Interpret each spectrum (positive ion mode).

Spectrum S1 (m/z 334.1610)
86.0958 25 C5H12N+
120.0801 22 C8H10N+
121.0831 32
130.0885 5
163.0656 5
166.0853 36 C9H12NO2+
167.0879 50
168.0932 9
175.1052 5
189.0883 7
201.1233 100 C9H17N2O3+
202.1277 8
217.0812 11 C8H13N2O5+
229.1177 53 C10H17N2O4+
230.1186 9
269.0826 5
270.1446 5 C12H20N3O4+ (loss of CH2O2 + H2O)
316.1491 10 C13H22N3O6+ (loss of H2O)
ID: C13H24N3O7+; most likely C13H23N3O7 as [M+H]+. No structure assigned. This scan alone may not settle the call. Eluted at 1.3 min.
Ranked candidates for C13H23N3O7 [M+H]+: Ile-Asp-Ser, CCC(C)C(N)C(=O)NC(CC(=O)O)C(=O)NC(CO)C(=O)O: 0.10; Glu-Val-Ser, CC(C)C(NC(=O)C(N)CCC(=O)O)C(=O)NC(CO)C(=O)O: 0.05; Asp-Ile-Ser, CCC(C)C(NC(=O)C(N)CC(=O)O)C(=O)NC(CO)C(=O)O: 0.05; Asp-Leu-Ser, CC(C)CC(NC(=O)C(N)CC(=O)O)C(=O)NC(CO)C(=O)O: 0.04; Ser-Ile-Asp, CCC(C)C(NC(=O)C(N)CO)C(=O)NC(CC(=O)O)C(=O)O: 0.03; none of these: 0.73

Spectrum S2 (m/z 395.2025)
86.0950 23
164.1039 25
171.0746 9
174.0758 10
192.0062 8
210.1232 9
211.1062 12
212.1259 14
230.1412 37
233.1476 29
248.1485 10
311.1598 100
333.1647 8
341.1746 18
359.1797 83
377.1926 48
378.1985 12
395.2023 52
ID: Formula candidates: C17H35N2O4S2+ (77% of fragment height). Mass differences fit 2 H2O to 359.1797, C6H10O5 to 233.1476. Eluted at 1.4 min.

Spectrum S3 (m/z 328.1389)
91.0536 5 C7H7+
95.0589 12
116.0684 6
118.0880 5
120.0785 13
129.1011 6
132.0807 16 C9H10N+
161.0634 6
166.0863 7 C9H12NO2+
173.0894 7
198.0821 5
264.1248 29
292.1125 16
293.1159 8
310.0717 5
310.1279 100 C15H20NO6+ (loss of H2O)
311.1332 15
328.1353 8 C15H22NO7+ (precursor)
ID: C15H22NO7+; most likely C15H21NO7 as [M+H]+. No structure assigned. Eluted at 1.3 min.

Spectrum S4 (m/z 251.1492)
86.0974 3
88.0383 2 C3H6NO2+
110.0711 12 C5H8N3+
111.0735 2
125.0697 1 C6H9N2O+
138.0669 2 C8H10O2+•
166.0594 3 C7H8N3O2+ (loss of C5H11N)
167.1172 1 C9H15N2O+ (loss of C3H4N2O)
178.1333 16 C10H16N3+ (loss of C2H3NO2)
179.0617 1
186.0689 1
194.1279 1 C10H16N3O+ (loss of C2H3NO)
195.1111 13 C10H15N2O2+ (loss of C2H4N2)
207.1540 2
208.1059 1 C10H14N3O2+ (loss of C2H5N)
223.1567 7
234.1232 3 C12H16N3O2+ (loss of NH3)
251.1493 100 C12H19N4O2+ (precursor)
ID: C12H19N4O2+; most likely C12H18N4O2 as [M+H]+. No structure assigned. Class: Carboxylic acids and derivatives. Eluted at 1.5 min.
Ranked candidates for C12H18N4O2 [M+H]+: Cyclo(histidyl-leucyl), CC(C)CC1NC(=O)C(Cc2cnc[nH]2)NC1=O: 0.37; none of these: 0.63

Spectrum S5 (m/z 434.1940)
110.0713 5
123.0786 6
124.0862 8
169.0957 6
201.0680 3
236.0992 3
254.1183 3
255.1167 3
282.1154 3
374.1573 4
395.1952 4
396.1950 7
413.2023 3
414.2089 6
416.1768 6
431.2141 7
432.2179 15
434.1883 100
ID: By mass alone: 124.0862 C6H10N3+. Eluted at 1.6 min.

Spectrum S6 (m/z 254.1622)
125.0708 5 C6H9N2O+
137.0434 8
167.1168 12 C9H15N2O+ (loss of C2H5N3O)
168.1211 2
194.1285 9 C10H16N3O+ (loss of CH4N2O)
195.1125 68 C10H15N2O2+ (loss of CH5N3)
196.1145 8
237.1348 4
254.1603 100 C11H20N5O2+ (precursor)
ID: Tentatively Verpacamide A, NC(N)=NCCCC1NC(=O)C2CCCN2C1=O or a related isomer (C11H19N5O2, [M+H]+). Class: Carboxylic acids and derivatives. Eluted at 1.2 min.
Ranked candidates for C11H19N5O2 [M+H]+: Verpacamide A, NC(N)=NCCCC1NC(=O)C2CCCN2C1=O: 0.59; none of these: 0.41

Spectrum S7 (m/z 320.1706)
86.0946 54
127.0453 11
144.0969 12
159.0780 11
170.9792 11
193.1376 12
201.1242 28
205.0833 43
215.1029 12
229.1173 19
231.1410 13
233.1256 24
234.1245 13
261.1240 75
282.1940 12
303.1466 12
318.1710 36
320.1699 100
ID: Not annotated. Eluted at 1.5 min.

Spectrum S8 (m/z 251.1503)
86.0975 2
95.0587 1
110.0714 11 C5H8N3+
111.0723 1
122.0929 1
125.0685 2
125.0855 1
138.0592 2
166.0611 6 C7H8N3O2+ (loss of C5H11N)
167.0614 2
167.1181 3
178.1324 4 C10H16N3+ (loss of C2H3NO2)
195.1117 9 C10H15N2O2+ (loss of C2H4N2)
223.1569 5
224.1579 2
233.1371 1
234.1219 1 C12H16N3O2+ (loss of NH3)
251.1498 100 C12H19N4O2+ (precursor)
ID: Tentatively Cyclo(histidyl-leucyl), CC(C)CC1NC(=O)C(Cc2cnc[nH]2)NC1=O or a related isomer (C12H18N4O2, [M+H]+). This scan alone may not settle the call. Eluted at 1.6 min.
Ranked candidates for C12H18N4O2 [M+H]+: Cyclo(histidyl-leucyl), CC(C)CC1NC(=O)C(Cc2cnc[nH]2)NC1=O: 0.39; none of these: 0.61

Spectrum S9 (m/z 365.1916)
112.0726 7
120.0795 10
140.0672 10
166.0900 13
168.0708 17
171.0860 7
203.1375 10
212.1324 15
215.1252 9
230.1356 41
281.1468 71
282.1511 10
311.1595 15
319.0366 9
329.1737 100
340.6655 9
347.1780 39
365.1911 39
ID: Best ion formula, uncertain: C15H29N2O8+. Eluted at 1.3 min.

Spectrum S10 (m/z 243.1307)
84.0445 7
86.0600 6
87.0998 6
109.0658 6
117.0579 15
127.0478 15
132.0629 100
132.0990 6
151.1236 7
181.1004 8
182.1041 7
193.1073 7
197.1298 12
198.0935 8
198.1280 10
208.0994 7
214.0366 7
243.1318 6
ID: By mass alone: 86.0600 C4H8NO+. Eluted at 1.6 min.

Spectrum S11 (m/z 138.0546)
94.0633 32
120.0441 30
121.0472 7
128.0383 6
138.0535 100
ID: Composition C7H8NO2+; not identified further. Eluted at 1.5 min.

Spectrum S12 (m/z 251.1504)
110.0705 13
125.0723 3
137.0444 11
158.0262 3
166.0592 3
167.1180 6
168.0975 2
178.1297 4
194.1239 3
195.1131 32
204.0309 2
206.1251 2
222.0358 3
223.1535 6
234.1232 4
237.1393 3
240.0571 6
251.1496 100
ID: Composition C12H19N4O2+; not identified further. This scan alone may not settle the call. Eluted at 1.2 min.

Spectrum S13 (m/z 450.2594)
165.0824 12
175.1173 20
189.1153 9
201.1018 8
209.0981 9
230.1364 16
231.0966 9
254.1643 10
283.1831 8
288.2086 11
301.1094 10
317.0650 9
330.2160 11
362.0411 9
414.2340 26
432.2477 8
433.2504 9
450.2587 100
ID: Mass differences fit H2O to 432.2477. Eluted at 1.2 min.

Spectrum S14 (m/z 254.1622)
117.0538 1
125.0707 3 C6H9N2O+
130.0485 1
137.0449 18 C5H5N4O+
138.0489 1
166.1318 2
167.1183 5
168.1254 1
194.1280 6 C10H16N3O+ (loss of CH4N2O)
195.1120 38 C10H15N2O2+ (loss of CH5N3)
196.1144 4
237.1322 4 C11H17N4O2+ (loss of NH3)
238.1360 1
254.1606 100 C11H20N5O2+ (precursor)
ID: Tentatively Verpacamide A, NC(N)=NCCCC1NC(=O)C2CCCN2C1=O or a related isomer (C11H19N5O2, [M+H]+). Eluted at 1.3 min.
Ranked candidates for C11H19N5O2 [M+H]+: Verpacamide A, NC(N)=NCCCC1NC(=O)C2CCCN2C1=O: 0.51; none of these: 0.49

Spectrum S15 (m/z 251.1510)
86.0971 3
110.0706 16 C5H8N3+
138.0647 3 C6H8N3O+
154.0750 2
166.0624 5
167.1145 2
178.1320 7 C10H16N3+ (loss of C2H3NO2)
190.1322 3 C11H16N3+ (loss of CH3NO2)
194.1309 2
195.1124 11 C10H15N2O2+ (loss of C2H4N2)
205.0797 1
223.1549 6 C11H19N4O+ (loss of CO)
233.1411 3
234.1233 2 C12H16N3O2+ (loss of NH3)
235.1265 2
236.0488 1
240.9062 2
251.1499 100 C12H19N4O2+ (precursor)
ID: Tentatively Cyclo(histidyl-leucyl), CC(C)CC1NC(=O)C(Cc2cnc[nH]2)NC1=O or a related isomer (C12H18N4O2, [M+H]+). Eluted at 1.6 min.
Ranked candidates for C12H18N4O2 [M+H]+: Cyclo(histidyl-leucyl), CC(C)CC1NC(=O)C(Cc2cnc[nH]2)NC1=O: 0.43; none of these: 0.57

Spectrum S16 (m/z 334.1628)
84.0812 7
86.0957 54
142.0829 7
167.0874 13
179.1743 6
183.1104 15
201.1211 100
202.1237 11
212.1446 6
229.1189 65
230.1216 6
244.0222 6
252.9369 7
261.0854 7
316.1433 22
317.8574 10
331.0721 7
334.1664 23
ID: By mass alone: 86.0957 C5H12N+, 84.0812 C5H10N+. Possible markers: 86.0957 (leucine or isoleucine immonium). Eluted at 1.3 min.

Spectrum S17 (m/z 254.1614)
122.0964 2
125.0691 7
137.0457 18 C5H5N4O+
138.0476 1
167.1180 9 C9H15N2O+ (loss of C2H5N3O)
168.1226 1
194.1281 7 C10H16N3O+ (loss of CH4N2O)
195.1127 48 C10H15N2O2+ (loss of CH5N3)
196.1155 9
237.1291 2
254.1604 100 C11H20N5O2+ (precursor)
ID: Tentatively Verpacamide A, NC(N)=NCCCC1NC(=O)C2CCCN2C1=O or a related isomer (C11H19N5O2, [M+H]+). Eluted at 1.3 min.
Ranked candidates for C11H19N5O2 [M+H]+: Verpacamide A, NC(N)=NCCCC1NC(=O)C2CCCN2C1=O: 0.50; none of these: 0.50

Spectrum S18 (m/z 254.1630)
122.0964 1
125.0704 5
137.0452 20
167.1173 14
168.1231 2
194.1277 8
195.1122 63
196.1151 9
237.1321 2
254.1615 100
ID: No annotation. Eluted at 1.3 min.

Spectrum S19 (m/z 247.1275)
84.0428 23
84.0813 11 C5H10N+
86.0961 11 C5H12N+
87.0988 4
100.0768 4
118.0852 65 C5H12NO2+
130.0495 16 C5H8NO3+
132.0666 15 C8H8N2+•
133.0689 22
143.1158 4
156.1007 8 C8H14NO2+ (loss of C2H5NO3)
166.0849 6 C9H12NO2+ (loss of CH7NO3)
184.0972 14
212.0912 4 C10H14NO4+ (loss of H2O + NH3)
229.1189 6
230.1026 15
231.0954 4 C9H15N2O5+ (loss of CH4)
247.1286 100 C10H19N2O5+ (precursor)
ID: Best ion formula, uncertain: C10H19N2O5+. Eluted at 1.3 min.
Ranked candidates for C10H18N2O5 [M+H]+: 2-amino-5-[[(1S)-1-carboxybutyl]amino]-5-oxopentanoic acid, CCCC(NC(=O)CCC(N)C(=O)O)C(=O)O: 0.31; gamma-glutamylvaline, CC(C)C(NC(=O)CCC(N)C(=O)O)C(=O)O: 0.19; none of these: 0.50

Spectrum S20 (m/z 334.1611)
86.0974 18
120.0821 23
121.0834 18
144.0677 8
155.1165 6 C8H15N2O+
165.9450 7
166.0832 29
167.0880 28
171.0737 9
171.1490 5 C9H19N2O+
175.1164 5
189.0872 5
201.1228 100 C9H17N2O3+
202.1145 5
217.0816 15 C8H13N2O5+
229.1165 52 C10H17N2O4+
313.0783 6
334.1617 17 C13H24N3O7+ (precursor)
ID: C13H24N3O7+; most likely C13H23N3O7 as [M+H]+. No structure assigned. This scan alone may not settle the call. Eluted at 1.3 min.
Ranked candidates for C13H23N3O7 [M+H]+: Ile-Asp-Ser, CCC(C)C(N)C(=O)NC(CC(=O)O)C(=O)NC(CO)C(=O)O: 0.10; Glu-Val-Ser, CC(C)C(NC(=O)C(N)CCC(=O)O)C(=O)NC(CO)C(=O)O: 0.05; Asp-Ile-Ser, CCC(C)C(NC(=O)C(N)CC(=O)O)C(=O)NC(CO)C(=O)O: 0.05; Asp-Leu-Ser, CC(C)CC(NC(=O)C(N)CC(=O)O)C(=O)NC(CO)C(=O)O: 0.04; Ser-Ile-Asp, CCC(C)C(NC(=O)C(N)CO)C(=O)NC(CC(=O)O)C(=O)O: 0.03; none of these: 0.73

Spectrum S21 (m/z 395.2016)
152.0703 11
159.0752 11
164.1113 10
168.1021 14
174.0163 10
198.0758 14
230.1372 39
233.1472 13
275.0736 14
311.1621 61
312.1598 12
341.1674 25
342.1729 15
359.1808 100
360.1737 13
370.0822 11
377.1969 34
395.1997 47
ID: Mass differences fit 3 H2O to 341.1674, C6H10O5 to 233.1472. By mass alone: 159.0752 C6H11N2O3+, 152.0703 C8H10NO2+. Eluted at 1.3 min.

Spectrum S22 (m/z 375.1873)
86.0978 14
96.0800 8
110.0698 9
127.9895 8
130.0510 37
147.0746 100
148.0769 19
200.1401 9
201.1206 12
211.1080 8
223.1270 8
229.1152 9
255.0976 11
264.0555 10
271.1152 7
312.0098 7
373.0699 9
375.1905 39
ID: By mass alone: 96.0800 C6H10N+. Eluted at 1.6 min.

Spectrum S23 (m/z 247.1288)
84.0416 16
85.0460 5
86.0600 3
86.0959 7 C5H12N+
87.1019 9
118.0862 83 C5H12NO2+
130.0482 19
132.0642 14 C5H10NO3+
133.0703 6
141.0975 3
143.1167 4 C7H15N2O+
184.0962 18 C9H14NO3+ (loss of CH5NO2)
185.0943 3
197.0759 3
201.1257 3
229.1142 3
230.1026 17
247.1259 100 C10H19N2O5+ (precursor)
ID: C10H19N2O5+; most likely C10H18N2O5 as [M+H]+. No structure assigned. Class: Carboxylic acids and derivatives. This scan alone may not settle the call. Eluted at 1.2 min.
Ranked candidates for C10H18N2O5 [M+H]+: gamma-glutamylvaline, CC(C)C(NC(=O)CCC(N)C(=O)O)C(=O)O: 0.19; 2-amino-5-[[(1S)-1-carboxybutyl]amino]-5-oxopentanoic acid, CCCC(NC(=O)CCC(N)C(=O)O)C(=O)O: 0.18; none of these: 0.63

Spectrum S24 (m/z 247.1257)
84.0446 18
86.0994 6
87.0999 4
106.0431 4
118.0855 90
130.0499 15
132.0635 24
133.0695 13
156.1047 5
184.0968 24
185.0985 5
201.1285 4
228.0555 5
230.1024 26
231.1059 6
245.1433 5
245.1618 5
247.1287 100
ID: By mass alone: 118.0855 C5H12NO2+. Eluted at 1.3 min.

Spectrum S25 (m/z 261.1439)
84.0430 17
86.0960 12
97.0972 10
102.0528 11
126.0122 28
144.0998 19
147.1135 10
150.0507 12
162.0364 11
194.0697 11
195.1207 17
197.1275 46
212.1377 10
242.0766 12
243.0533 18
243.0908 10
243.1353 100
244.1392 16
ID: C11H21N2O5+; most likely C11H20N2O5 as [M+H]+. No structure assigned. Eluted at 1.6 min.

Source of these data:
Species: Homo sapiens
Mass spectrometer: maXis impact HD
Study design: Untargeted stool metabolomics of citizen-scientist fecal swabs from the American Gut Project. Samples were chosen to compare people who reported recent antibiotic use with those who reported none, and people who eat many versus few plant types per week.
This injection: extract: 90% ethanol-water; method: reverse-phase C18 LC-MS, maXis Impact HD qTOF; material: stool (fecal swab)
Data set: American Gut Phase 1 - Metabolomics
